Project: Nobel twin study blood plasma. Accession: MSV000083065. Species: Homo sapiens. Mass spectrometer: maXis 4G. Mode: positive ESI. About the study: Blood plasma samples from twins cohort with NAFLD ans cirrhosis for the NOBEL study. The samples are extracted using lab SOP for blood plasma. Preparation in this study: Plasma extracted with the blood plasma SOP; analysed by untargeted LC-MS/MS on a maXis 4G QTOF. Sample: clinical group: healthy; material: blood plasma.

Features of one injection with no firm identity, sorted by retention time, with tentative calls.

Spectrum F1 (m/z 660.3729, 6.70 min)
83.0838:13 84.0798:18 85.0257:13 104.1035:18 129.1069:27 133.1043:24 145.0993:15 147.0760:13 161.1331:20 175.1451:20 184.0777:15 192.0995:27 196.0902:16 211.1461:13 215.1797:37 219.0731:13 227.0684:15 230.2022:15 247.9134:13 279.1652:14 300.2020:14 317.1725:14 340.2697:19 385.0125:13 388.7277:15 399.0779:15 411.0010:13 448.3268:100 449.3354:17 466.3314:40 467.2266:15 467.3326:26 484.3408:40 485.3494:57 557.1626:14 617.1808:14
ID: Ion formula C36H54NO10+; adduct and structure open. A better scan would help confirm this.

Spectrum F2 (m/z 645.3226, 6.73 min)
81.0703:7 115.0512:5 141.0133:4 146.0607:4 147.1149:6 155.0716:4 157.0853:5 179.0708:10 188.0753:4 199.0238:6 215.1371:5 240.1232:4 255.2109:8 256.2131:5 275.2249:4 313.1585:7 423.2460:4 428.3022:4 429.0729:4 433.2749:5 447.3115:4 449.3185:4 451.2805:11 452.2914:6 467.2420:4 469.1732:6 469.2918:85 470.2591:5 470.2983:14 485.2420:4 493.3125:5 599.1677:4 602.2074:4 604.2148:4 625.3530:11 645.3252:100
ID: Tentative composition C33H50NaO11+.
Peak formulas, by exact mass: 81.0703 = C6H9+; 157.0853 = C8H13O3+; 179.0708 = C10H11O3+; 199.0238 = C8H7O6+; 255.2109 = C19H27+; 313.1585 = C23H21O+; 447.3115 = C27H43O5+ (C6H7NaO6 lost); 451.2805 = C27H40NaO4+ (C6H10O7 lost); 467.2420 = C26H36NaO6+ (C7H14O5 lost); 469.1732 = C22H29O11+ (C11H21Na lost); 469.2918 = C27H42NaO5+ (C6H8O6 lost); 470.2983 = C27H43NaO5+•; 493.3125 = C26H46NaO7+ (C7H4O4 lost); 645.3252 = precursor

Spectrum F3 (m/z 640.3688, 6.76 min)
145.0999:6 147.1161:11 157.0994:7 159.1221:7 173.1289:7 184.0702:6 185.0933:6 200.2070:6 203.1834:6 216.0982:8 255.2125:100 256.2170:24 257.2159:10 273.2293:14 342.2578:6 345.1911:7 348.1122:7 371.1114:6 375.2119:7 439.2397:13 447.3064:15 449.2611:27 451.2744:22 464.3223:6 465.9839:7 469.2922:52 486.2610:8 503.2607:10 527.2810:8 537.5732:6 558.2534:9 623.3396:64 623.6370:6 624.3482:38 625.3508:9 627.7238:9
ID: Tentative composition C33H54NO11+. Another ion of the same compound would help confirm this.

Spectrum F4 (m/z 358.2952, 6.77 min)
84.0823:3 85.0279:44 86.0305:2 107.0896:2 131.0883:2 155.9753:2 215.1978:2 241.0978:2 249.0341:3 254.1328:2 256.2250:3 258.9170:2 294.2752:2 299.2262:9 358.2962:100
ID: Tentative composition C20H40NO4+.
Peak formulas, by exact mass: 85.0279 = C4H5O2+; 358.2962 = precursor

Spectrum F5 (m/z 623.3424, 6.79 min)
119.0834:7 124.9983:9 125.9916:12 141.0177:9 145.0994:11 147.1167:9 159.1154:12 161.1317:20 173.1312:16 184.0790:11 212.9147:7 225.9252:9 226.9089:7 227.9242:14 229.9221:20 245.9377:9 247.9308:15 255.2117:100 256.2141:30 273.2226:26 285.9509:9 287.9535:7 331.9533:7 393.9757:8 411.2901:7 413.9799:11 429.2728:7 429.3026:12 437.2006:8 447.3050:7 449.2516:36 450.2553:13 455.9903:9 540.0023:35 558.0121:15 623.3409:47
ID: Ion formula C33H51O11+; adduct and structure open.

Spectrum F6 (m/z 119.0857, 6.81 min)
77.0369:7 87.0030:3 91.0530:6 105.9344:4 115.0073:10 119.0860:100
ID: Tentative composition C9H11+.

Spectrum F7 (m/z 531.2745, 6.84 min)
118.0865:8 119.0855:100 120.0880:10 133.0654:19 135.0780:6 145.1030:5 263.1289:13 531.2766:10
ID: Fragments with one fitting formula: 119.0855 C9H11+, 118.0865 C5H12NO2+.

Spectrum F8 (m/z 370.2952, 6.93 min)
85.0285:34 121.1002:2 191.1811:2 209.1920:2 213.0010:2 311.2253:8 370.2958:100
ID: Ion formula C21H40NO4+; adduct and structure open. A better scan would help confirm this.
Peak formulas, by exact mass: 85.0285 = C4H5O2+; 370.2958 = precursor
